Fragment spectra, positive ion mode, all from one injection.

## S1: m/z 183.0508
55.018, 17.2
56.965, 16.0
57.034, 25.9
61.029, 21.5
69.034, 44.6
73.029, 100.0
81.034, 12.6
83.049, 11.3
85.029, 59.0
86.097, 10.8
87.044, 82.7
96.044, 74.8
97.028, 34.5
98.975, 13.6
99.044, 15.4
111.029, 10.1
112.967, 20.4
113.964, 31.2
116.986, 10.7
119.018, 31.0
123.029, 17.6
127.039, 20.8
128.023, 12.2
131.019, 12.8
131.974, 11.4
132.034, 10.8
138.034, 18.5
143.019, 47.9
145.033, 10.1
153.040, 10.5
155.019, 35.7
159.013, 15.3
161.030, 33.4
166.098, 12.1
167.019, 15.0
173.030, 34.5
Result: [M+H]+ of C6H6N4O3; a weak lead is 1-methyluric acid, Cn1c(=O)[nH]c2[nH]c(=O)[nH]c2c1=O or something close to it. A better scan would help confirm this. (p = 0.55). Retention 0.3 min.
Fragment ions: 55.018 C3H3O+ | 57.034 C3H5O+ | 61.029 C2H5O2+ | 69.034 C4H5O+ | 73.029 C3H5O2+ | 85.029 C4H5O2+ loss of C2H2N4O | 87.044 C4H7O2+ loss of C2N4O | 96.044 C5H6NO+ loss of CHN3O2 | 153.040 C5H5N4O2+ loss of CH2O | 167.019 C5H3N4O3+ loss of CH4
Chance of each structure for C6H6N4O3 [M+H]+: 1-methyluric acid, Cn1c(=O)[nH]c2[nH]c(=O)[nH]c2c1=O (0.30) | 3-methyl-4,9-dihydropurine-2,6,8-trione, CN1C(=O)NC(=O)C2=NC(=O)NC21 (0.08) | CN1C(=O)NC(=N)C(=NC=O)C1=O (0.03) | something else (0.59)

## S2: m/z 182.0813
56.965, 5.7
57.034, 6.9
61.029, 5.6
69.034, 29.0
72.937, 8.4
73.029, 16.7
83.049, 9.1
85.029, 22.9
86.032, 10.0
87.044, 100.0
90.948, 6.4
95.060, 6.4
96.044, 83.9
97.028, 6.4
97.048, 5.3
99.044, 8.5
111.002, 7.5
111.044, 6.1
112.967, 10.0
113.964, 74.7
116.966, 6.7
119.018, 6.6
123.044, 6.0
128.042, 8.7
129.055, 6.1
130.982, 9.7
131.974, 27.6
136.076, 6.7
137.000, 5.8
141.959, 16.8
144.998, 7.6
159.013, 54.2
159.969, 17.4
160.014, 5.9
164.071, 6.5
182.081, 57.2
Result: Ion formula probably C9H12NO3+. (p = 0.56). Retention 0.3 min.
Fragment ions: 57.034 C3H5O+ | 61.029 C2H5O2+ | 69.034 C4H5O+ | 73.029 C3H5O2+ | 83.049 C5H7O+ loss of C4H5NO2 | 85.029 C4H5O2+ loss of C5H7NO | 87.044 C4H7O2+ loss of C5H5NO | 96.044 C5H6NO+ loss of C4H6O2 | 97.028 C5H5O2+ loss of C4H7NO | 99.044 C5H7O2+ loss of C4H5NO | 111.044 C6H7O2+ loss of C3H5NO | 123.044 C7H7O2+ loss of C2H5NO | 129.055 C6H9O3+ loss of C3H3N | 136.076 C8H10NO+ loss of CH2O2 | 164.071 C9H10NO2+ loss of H2O | 182.081 precursor

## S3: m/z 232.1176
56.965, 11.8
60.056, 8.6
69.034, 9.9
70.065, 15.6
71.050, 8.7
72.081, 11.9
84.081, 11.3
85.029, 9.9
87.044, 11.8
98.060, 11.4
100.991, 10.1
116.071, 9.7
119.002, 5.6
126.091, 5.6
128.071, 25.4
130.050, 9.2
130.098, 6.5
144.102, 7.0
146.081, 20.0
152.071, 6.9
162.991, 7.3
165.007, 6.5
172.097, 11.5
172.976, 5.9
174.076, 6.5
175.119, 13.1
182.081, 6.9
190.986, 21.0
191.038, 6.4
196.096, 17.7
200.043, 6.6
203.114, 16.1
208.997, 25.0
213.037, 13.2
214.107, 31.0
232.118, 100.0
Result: Ion formula probably C10H18NO5+. (p = 0.88). Retention 0.3 min.
Fragment ions: 69.034 C4H5O+ | 70.065 C4H8N+ | 71.050 C4H7O+ | 72.081 C4H10N+ | 84.081 C5H10N+ | 85.029 C4H5O2+ | 87.044 C4H7O2+ | 98.060 C5H8NO+ | 116.071 C5H10NO2+ | 126.091 C7H12NO+ | 128.071 C6H10NO2+ | 130.050 C5H8NO3+ | 144.102 C7H14NO2+ loss of C3H4O3 | 146.081 C6H12NO3+ loss of C4H6O2 | 152.071 C8H10NO2+ loss of C2H8O3 | 172.097 C8H14NO3+ loss of C2H4O2 | 174.076 C7H12NO4+ loss of C3H6O | 182.081 C9H12NO3+ loss of CH6O2 | 196.096 C10H14NO3+ loss of 2 H2O | 214.107 C10H16NO4+ loss of H2O | 232.118 precursor

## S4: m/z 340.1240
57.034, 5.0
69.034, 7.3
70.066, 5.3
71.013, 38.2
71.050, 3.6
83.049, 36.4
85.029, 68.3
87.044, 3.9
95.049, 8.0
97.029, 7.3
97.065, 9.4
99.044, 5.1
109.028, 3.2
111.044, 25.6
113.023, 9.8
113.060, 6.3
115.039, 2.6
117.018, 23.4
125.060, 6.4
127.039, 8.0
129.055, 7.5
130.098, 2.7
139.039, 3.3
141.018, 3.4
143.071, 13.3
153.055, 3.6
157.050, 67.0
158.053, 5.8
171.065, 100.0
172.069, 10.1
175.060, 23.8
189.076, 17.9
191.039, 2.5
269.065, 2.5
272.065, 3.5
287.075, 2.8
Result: C12H22NO10+; most likely C12H18O10 as [M+NH4]+. No structure assigned. (p = 0.76). Retention 0.4 min.
Fragment ions: 57.034 C3H5O+ | 69.034 C4H5O+ | 71.013 C3H3O2+ | 83.049 C5H7O+ | 85.029 C4H5O2+ | 95.049 C6H7O+ | 97.029 C5H5O2+ | 97.065 C6H9O+ | 99.044 C5H7O2+ | 111.044 C6H7O2+ | 113.023 C5H5O3+ | 113.060 C6H9O2+ | 117.018 C4H5O4+ | 125.060 C7H9O2+ | 127.039 C6H7O3+ | 129.055 C6H9O3+ | 143.071 C7H11O3+ | 157.050 C7H9O4+ | 171.065 C8H11O4+ | 175.060 C7H11O5+ | 189.076 C8H13O5+
Chance of each structure for C12H18O10 [M+NH4]+: Lepidimoic acid, CC1OC(O)C(OC2OC(C(=O)O)=CC(O)C2O)C(O)C1O (0.17) | CC(O)C(O)C(O)C(C=O)OC1OC(C(=O)O)=CC(O)C1O (0.03) | something else (0.80)

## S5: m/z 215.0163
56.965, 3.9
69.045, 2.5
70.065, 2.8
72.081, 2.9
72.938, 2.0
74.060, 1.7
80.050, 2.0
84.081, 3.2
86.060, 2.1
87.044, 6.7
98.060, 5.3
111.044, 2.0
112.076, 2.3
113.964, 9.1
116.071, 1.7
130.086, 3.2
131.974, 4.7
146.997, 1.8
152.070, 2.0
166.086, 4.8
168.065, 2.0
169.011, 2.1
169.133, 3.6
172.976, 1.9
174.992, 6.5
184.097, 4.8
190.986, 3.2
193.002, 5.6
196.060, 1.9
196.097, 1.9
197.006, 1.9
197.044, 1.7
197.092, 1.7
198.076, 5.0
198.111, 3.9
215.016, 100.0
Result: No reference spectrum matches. No formula scored well. Precursor loses H2O to 197.006, CH2O2 to 169.011. By mass alone: 87.044 C4H7O2+. Retention 0.4 min.

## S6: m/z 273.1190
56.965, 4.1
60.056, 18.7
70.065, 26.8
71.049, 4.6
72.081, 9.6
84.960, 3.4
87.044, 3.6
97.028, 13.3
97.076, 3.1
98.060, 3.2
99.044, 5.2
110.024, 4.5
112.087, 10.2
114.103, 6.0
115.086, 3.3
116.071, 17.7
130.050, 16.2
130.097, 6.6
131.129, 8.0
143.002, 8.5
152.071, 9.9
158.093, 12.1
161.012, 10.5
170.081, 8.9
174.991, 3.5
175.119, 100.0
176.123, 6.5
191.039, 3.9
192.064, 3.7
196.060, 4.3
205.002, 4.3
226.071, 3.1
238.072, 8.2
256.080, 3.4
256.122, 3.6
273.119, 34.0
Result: Ion formula probably C10H17N4O5+. Class: Carboxylic acids and derivatives. (p = 0.84). Retention 0.4 min.
Fragment ions: 70.065 C4H8N+ | 71.049 C4H7O+ | 72.081 C4H10N+ | 97.028 C5H5O2+ | 99.044 C5H7O2+ | 110.024 C5H4NO2+ | 112.087 C5H10N3+ | 114.103 C5H12N3+ | 116.071 C5H10NO2+ | 130.050 C5H8NO3+ | 130.097 C5H12N3O+ | 152.071 C8H10NO2+ | 158.093 C6H12N3O2+ | 170.081 C8H12NO3+ | 175.119 C6H15N4O2+ loss of C4H2O3 | 196.060 C9H10NO4+ loss of CH7N3O | 273.119 precursor

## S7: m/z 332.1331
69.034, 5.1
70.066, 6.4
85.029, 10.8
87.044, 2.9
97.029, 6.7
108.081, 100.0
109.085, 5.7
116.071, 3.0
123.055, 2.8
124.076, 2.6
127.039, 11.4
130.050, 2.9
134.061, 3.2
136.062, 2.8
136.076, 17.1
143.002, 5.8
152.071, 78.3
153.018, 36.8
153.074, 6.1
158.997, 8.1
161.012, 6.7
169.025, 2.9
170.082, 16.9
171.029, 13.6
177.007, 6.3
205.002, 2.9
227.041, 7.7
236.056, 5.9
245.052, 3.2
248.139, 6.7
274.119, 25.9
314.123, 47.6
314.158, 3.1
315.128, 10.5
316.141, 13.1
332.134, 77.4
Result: [M+H]+ of C14H21NO8; a weak lead is Pyridoxine + O-Hex, Cc1ncc(COC2OC(CO)C(O)C(O)C2O)c(CO)c1O or something close to it. Class: Pyridines and derivatives. (p = 0.64). Retention 0.4 min.
Fragment ions: 69.034 C4H5O+ | 70.066 C4H8N+ | 85.029 C4H5O2+ | 97.029 C5H5O2+ | 108.081 C7H10N+ | 127.039 C6H7O3+ | 136.076 C8H10NO+ | 152.071 C8H10NO2+ | 153.018 C7H5O4+ | 170.082 C8H12NO3+ | 171.029 C7H7O5+ | 236.056 C11H10NO5+ loss of C3H12O3 | 314.123 C14H20NO7+ loss of H2O | 332.134 precursor
Chance of each structure for C14H21NO8 [M+H]+: Pyridoxine + O-Hex, Cc1ncc(COC2OC(CO)C(O)C(O)C2O)c(CO)c1O (0.23) | Cc1ncc(COCC2OC(O)C(O)C(O)C2O)c(CO)c1O (0.06) | Cc1ncc(COC2(CO)OC(CO)C(O)C2O)c(CO)c1O (0.04) | something else (0.67)

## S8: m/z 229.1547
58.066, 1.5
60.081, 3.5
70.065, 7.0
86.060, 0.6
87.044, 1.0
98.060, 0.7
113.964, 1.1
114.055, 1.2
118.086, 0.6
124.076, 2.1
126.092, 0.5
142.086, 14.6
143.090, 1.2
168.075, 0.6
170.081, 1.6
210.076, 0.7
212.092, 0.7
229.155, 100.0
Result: Tentatively Tmap, CC(C(=O)N1CCCC1C(=O)[O-])[N+](C)(C)C (C11H21N2O3, [M]+). Class: Carboxylic acids and derivatives. (p = 0.70). Retention 0.4 min.
Fragment ions: 58.066 C3H8N+ | 60.081 C3H10N+ | 70.065 C4H8N+ | 87.044 C4H7O2+ | 98.060 C5H8NO+ | 114.055 C5H8NO2+ | 124.076 C7H10NO+ | 142.086 C7H12NO2+ loss of C4H9NO | 170.081 C8H12NO3+ loss of C3H9N | 229.155 precursor
Chance of each structure for C11H20N2O3 [M]+: Tmap, CC(C(=O)N1CCCC1C(=O)[O-])[N+](C)(C)C (0.70) | something else (0.30)

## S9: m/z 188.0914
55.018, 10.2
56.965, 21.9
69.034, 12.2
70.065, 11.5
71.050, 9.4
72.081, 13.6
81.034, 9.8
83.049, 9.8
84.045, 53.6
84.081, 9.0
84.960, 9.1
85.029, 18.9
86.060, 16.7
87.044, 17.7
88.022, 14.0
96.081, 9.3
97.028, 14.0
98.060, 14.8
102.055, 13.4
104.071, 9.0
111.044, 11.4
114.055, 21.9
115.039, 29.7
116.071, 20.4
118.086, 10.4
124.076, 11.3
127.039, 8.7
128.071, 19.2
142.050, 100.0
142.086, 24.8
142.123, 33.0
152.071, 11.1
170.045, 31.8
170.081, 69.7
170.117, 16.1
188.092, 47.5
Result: C8H14NO4+; most likely C8H13NO4 as [M+H]+. No structure assigned. (p = 0.79). Retention 0.4 min.
Fragment ions: 55.018 C3H3O+ | 69.034 C4H5O+ | 70.065 C4H8N+ | 71.050 C4H7O+ | 72.081 C4H10N+ | 81.034 C5H5O+ | 83.049 C5H7O+ | 84.045 C4H6NO+ | 84.081 C5H10N+ | 85.029 C4H5O2+ | 86.060 C4H8NO+ | 87.044 C4H7O2+ | 96.081 C6H10N+ loss of C2H4O4 | 97.028 C5H5O2+ loss of C3H9NO2 | 98.060 C5H8NO+ loss of C3H6O3 | 102.055 C4H8NO2+ loss of C4H6O2 | 104.071 C4H10NO2+ loss of C4H4O2 | 111.044 C6H7O2+ loss of C2H7NO2 | 114.055 C5H8NO2+ loss of C3H6O2 | 115.039 C5H7O3+ loss of C3H7NO | 116.071 C5H10NO2+ loss of C3H4O2 | 118.086 C5H12NO2+ loss of C3H2O2 | 124.076 C7H10NO+ loss of CH2O2 + H2O | 127.039 C6H7O3+ loss of C2H7NO | 128.071 C6H10NO2+ loss of C2H4O2 | 142.050 C6H8NO3+ loss of C2H6O | 142.086 C7H12NO2+ loss of CH2O2 | 152.071 C8H10NO2+ loss of 2 H2O | 170.081 C8H12NO3+ loss of H2O | 188.092 precursor

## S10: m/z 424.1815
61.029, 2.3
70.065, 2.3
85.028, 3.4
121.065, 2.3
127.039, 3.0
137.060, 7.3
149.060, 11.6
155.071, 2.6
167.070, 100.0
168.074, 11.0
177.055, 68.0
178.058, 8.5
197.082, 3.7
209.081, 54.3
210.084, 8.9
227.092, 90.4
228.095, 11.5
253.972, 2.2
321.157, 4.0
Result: [M+NH4]+ of C17H26O11; a weak lead is COc1cc(C(O)C(CO)OC2OC(CO)C(O)C(O)C2O)cc(OC)c1O or something close to it. (p = 0.51). Retention 0.4 min.
Fragment ions: 137.060 C8H9O2+ | 149.060 C9H9O2+ | 167.070 C9H11O3+ | 177.055 C10H9O3+ | 209.081 C11H13O4+ | 227.092 C11H15O5+
Chance of each structure for C17H26O11 [M+NH4]+: COc1cc(C(O)C(O)CO)cc(OC)c1OC1OC(CO)C(O)C(O)C1O (0.15) | COc1cc(C(O)C(CO)OC2OC(CO)C(O)C(O)C2O)cc(OC)c1O (0.13) | COc1cc(C(OC2OC(CO)C(O)C(O)C2O)C(O)CO)cc(OC)c1O (0.12) | COc1cc(C(O)C(O)COC2OC(CO)C(O)C(O)C2O)cc(OC)c1O (0.03) | something else (0.57)

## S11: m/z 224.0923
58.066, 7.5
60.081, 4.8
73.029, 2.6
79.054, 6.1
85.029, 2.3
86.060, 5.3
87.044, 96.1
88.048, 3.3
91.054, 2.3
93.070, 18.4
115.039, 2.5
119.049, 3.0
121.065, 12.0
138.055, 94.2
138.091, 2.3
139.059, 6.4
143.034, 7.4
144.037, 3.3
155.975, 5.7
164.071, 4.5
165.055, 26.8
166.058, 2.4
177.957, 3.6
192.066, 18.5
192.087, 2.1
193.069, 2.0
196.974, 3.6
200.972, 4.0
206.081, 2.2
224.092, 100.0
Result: C11H14NO4+; most likely C11H13NO4 as [M+H]+. No structure assigned. (p = 0.82). Retention 0.4 min.
Fragment ions: 58.066 C3H8N+ | 60.081 C3H10N+ | 79.054 C6H7+ | 86.060 C4H8NO+ | 87.044 C4H7O2+ | 93.070 C7H9+ | 121.065 C8H9O+ | 138.055 C7H8NO2+ loss of C4H6O2 | 143.034 C6H7O4+ loss of C5H7N | 164.071 C9H10NO2+ loss of C2H4O2 | 165.055 C9H9O3+ loss of C2H5NO | 192.066 C10H10NO3+ loss of CH4O | 224.092 precursor

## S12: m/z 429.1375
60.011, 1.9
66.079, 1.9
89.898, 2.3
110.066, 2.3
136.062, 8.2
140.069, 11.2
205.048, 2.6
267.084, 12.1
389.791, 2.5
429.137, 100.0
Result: Ion formula probably C17H26NaO11+. This ion alone may not settle the call. Retention 0.4 min.

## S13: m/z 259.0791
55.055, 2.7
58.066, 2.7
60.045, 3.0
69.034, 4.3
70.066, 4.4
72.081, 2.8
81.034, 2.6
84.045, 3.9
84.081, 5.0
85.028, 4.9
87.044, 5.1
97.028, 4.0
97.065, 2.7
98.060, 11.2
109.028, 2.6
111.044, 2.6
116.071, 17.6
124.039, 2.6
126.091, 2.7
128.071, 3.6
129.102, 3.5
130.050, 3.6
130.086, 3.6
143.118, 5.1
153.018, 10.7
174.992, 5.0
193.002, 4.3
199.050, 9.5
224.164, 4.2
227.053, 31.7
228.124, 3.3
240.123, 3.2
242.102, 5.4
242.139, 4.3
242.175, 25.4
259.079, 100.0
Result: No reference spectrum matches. No formula scored well. Precursor loses CH4O to 227.053. By mass alone: 130.050 C5H8NO3+, 116.071 C5H10NO2+, 98.060 C5H8NO+, 97.065 C6H9O+, 97.028 C5H5O2+, 87.044 C4H7O2+, 85.028 C4H5O2+, 84.081 C5H10N+, 84.045 C4H6NO+, 81.034 C5H5O+, 72.081 C4H10N+, 70.066 C4H8N+, 69.034 C4H5O+, 60.045 C2H6NO+, 58.066 C3H8N+, 55.055 C4H7+. Retention 0.4 min.

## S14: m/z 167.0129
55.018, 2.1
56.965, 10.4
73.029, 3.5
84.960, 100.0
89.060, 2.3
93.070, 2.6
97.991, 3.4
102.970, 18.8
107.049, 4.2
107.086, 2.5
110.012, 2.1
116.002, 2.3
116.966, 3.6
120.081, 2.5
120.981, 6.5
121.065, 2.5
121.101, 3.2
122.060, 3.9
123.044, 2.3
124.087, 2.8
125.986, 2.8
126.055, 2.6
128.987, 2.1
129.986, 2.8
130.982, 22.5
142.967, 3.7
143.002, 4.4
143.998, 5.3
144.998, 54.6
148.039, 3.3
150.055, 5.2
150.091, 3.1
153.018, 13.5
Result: Reads as inorganic or metal-containing ion. (p = 0.80). Retention 0.4 min.

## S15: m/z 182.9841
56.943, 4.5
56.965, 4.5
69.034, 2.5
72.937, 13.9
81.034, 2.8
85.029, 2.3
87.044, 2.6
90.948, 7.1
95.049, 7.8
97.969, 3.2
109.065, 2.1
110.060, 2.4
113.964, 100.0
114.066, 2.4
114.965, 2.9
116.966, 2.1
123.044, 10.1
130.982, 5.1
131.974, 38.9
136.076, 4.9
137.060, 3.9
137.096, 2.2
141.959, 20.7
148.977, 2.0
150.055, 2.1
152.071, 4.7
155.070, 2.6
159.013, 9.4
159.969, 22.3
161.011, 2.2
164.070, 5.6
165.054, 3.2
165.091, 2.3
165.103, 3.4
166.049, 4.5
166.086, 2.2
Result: Reads as inorganic or metal-containing ion. (p = 0.80). Retention 0.4 min.

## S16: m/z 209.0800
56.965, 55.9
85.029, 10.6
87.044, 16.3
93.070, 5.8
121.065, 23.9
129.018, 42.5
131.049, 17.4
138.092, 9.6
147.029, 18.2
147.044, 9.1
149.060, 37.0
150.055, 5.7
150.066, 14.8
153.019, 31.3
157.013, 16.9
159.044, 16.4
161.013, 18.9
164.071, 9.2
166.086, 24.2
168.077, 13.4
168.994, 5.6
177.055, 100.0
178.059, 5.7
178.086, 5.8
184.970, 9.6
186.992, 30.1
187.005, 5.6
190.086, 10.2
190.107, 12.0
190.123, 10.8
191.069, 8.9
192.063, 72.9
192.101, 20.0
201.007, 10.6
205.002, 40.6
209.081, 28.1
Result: Ion formula C11H13O4+; adduct and structure open. May be an in-source fragment. Retention 0.4 min.

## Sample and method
Organism or sample type: Mus musculus
MS platform: Q Exactive
Study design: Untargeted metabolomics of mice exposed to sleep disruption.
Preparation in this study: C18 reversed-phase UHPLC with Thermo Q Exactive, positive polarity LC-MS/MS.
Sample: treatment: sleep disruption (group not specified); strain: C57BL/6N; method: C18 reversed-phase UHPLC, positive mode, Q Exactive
Dataset: ONR MouseStudy
Repository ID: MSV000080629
